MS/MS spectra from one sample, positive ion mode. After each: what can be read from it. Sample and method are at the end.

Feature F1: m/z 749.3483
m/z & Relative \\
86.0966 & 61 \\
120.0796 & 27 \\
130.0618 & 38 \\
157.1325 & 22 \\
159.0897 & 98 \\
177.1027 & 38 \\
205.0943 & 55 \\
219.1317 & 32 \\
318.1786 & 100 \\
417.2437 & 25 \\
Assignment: Fragments with one fitting formula: 120.0796 C8H10N+, 86.0966 C5H12N+. Often a marker: 120.0796 (phenylalanine immonium), 86.0966 (leucine or isoleucine immonium); isomers are possible. It comes off at 258 s.

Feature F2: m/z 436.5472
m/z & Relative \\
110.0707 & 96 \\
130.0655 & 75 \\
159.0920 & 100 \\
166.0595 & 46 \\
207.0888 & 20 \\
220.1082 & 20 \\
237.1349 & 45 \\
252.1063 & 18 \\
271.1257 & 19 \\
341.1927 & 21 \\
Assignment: Fragments with one fitting formula: 130.0655 C9H8N+. Often a marker: 130.0655 (indole methylene); isomers are possible. It comes off at 201 s.

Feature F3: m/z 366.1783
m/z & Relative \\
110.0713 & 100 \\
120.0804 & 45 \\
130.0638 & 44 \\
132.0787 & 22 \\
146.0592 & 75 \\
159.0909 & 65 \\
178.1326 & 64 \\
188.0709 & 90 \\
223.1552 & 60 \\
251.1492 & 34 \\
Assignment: Fragments with one fitting formula: 130.0638 C9H8N+, 120.0804 C8H10N+. Often a marker: 130.0638 (indole methylene), 120.0804 (phenylalanine immonium); isomers are possible. It comes off at 225 s.

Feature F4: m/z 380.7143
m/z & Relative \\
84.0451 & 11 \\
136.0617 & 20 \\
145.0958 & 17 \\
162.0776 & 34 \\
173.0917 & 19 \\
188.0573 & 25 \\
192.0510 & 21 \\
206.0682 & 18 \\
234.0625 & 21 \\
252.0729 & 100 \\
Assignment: Fragments with one fitting formula: 145.0958 C6H13N2O2+. It comes off at 35 s.

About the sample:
Source: Mus musculus
MS platform: impact
Method: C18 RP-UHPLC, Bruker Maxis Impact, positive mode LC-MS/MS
